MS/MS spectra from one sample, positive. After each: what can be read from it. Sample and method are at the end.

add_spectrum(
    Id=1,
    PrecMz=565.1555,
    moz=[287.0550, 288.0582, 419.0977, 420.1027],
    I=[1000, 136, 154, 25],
    annotation=["C15H11O6+", "", "C20H19O10+", ""]
)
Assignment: Tentatively Kaempferol 3-arabinofuranoside-7-rhamnoside, CC1OC(Oc2cc(O)c3c(=O)c(OC4OC(CO)C(O)C4O)c(-c4ccc(O)cc4)oc3c2)C(O)C(O)C1O or a related isomer (C26H28O14, [M+H]+). It comes off at 2.2 min.
Structure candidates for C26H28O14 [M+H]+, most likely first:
- CC1OC(Oc2c(-c3ccc(O)cc3)oc3cc(OC4OC(CO)C(O)C4O)cc(O)c3c2=O)C(O)C(O)C1O 12%
- Kaempferol 3-arabinofuranoside-7-rhamnoside, CC1OC(Oc2cc(O)c3c(=O)c(OC4OC(CO)C(O)C4O)c(-c4ccc(O)cc4)oc3c2)C(O)C(O)C1O 3%
- other 85%

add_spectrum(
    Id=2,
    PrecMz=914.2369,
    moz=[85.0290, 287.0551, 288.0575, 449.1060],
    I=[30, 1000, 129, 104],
    annotation=["", "C15H11O6+", "", ""]
)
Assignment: Ion formula probably C42H44NO22+. This ion alone may not settle the call. It comes off at 2.3 min.

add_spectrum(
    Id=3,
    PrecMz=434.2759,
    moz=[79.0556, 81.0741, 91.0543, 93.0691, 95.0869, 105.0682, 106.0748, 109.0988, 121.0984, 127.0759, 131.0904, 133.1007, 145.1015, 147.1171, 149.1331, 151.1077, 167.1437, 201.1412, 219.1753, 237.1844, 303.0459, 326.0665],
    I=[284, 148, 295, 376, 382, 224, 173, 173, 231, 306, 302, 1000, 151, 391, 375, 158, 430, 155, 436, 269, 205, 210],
    annotation=["C6H7+", "", "C7H7+", "C7H9+", "C7H11+", "C8H9+", "", "", "", "C7H11O2+", "", "C10H13+", "C11H13+", "C11H15+", "C11H17+", "", "C11H19O+", "", "C15H23O+", "C15H25O2+", "", ""]
)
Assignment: Ion formula probably C21H40NO8+. It comes off at 2.5 min.

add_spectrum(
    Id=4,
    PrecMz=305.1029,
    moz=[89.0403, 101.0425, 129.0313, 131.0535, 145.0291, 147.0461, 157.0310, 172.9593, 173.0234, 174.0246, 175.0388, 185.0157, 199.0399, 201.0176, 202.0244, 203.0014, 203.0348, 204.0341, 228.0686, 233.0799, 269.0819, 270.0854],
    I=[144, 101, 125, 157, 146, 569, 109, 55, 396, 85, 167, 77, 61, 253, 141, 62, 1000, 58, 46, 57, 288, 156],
    annotation=["C7H5+", "", "", "", "C9H5O2+", "", "", "", "", "", "C10H7O3+", "", "C12H7O3+", "", "", "", "C11H7O4+", "", "", "C13H13O4+", "C16H13O4+", ""]
)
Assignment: [M+H]+ of C16H16O6; probably Heraclenol, CC(C)(O)C(O)COc1c2occc2cc2ccc(=O)oc12 or a near isomer. It comes off at 2.5 min.

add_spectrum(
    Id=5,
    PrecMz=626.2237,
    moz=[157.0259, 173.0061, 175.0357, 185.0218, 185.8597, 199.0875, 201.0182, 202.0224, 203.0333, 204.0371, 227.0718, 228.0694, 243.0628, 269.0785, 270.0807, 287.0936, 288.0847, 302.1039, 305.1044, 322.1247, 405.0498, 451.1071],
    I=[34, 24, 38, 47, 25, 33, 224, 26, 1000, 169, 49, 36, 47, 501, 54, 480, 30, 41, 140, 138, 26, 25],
    annotation=["", "", "", "", "", "", "", "", "C11H7O4+", "", "C14H11O3+", "", "C14H11O4+", "C16H13O4+", "", "C16H15O5+", "", "C16H16NO5+", "", "C23H16NO+", "", ""]
)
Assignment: Tentatively Oxypeucedanin, CC(C)(O)C(O)COc1c2ccoc2cc2oc(=O)ccc12 or a related isomer (C16H16O6, [2M+NH4]+). This ion alone may not settle the call. It comes off at 2.6 min.

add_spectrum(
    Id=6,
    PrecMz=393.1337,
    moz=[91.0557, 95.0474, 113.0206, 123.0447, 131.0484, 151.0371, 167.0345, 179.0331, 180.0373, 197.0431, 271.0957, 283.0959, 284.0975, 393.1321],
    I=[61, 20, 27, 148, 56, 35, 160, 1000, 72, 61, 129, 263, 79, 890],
    annotation=["C7H7+", "", "", "C7H7O2+", "C9H7O+", "", "C8H7O4+", "C9H7O4+", "", "C9H9O5+", "C16H15O4+", "C17H15O4+", "", "C23H21O6+ (precursor)"]
)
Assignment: Tentatively COc1cc(O)c(C(=O)C=Cc2ccccc2)c(O)c1Cc1cccc(O)c1O or a related isomer (C23H20O6, [M+H]+). It comes off at 3.0 min.

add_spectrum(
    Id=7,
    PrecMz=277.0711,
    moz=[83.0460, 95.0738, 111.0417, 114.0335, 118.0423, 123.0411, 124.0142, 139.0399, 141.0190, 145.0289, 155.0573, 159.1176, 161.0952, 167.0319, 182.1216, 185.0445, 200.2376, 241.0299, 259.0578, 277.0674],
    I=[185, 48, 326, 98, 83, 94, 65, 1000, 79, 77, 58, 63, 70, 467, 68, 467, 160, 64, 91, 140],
    annotation=["", "", "", "", "", "", "", "C7H7O3+", "C6H5O4+", "C9H5O2+", "", "", "C11H13O+", "", "", "C8H9O5+", "", "", "C14H11O5+", ""]
)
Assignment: Ion formula probably C14H13O6+. It comes off at 3.2 min.

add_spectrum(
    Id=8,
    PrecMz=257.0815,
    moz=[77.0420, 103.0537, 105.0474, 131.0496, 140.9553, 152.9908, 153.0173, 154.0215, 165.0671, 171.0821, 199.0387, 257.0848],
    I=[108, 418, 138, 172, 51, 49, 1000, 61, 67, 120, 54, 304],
    annotation=["", "C8H7+", "", "C9H7O+", "", "", "C7H5O4+", "", "", "C12H11O+", "C12H7O3+", ""]
)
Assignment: [M+H]+ of C15H12O4; best candidate, uncertain: Pinocembrin, O=C1CC(c2ccccc2)Oc2cc(O)cc(O)c21. It comes off at 3.3 min.
Structure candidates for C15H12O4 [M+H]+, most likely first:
- Pinocembrin, O=C1CC(c2ccccc2)Oc2cc(O)cc(O)c21 54%
- Pinocembrin chalcone, O=C(C=Cc1ccccc1)c1c(O)cc(O)cc1O 14%
- other 32%

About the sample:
Instrument: Maxis II HD Bruker q-TOF
Material: 5,7-dihydroxy-2-phenyl-2,3-dihydrochromen-4-one
Run type: standard
Title: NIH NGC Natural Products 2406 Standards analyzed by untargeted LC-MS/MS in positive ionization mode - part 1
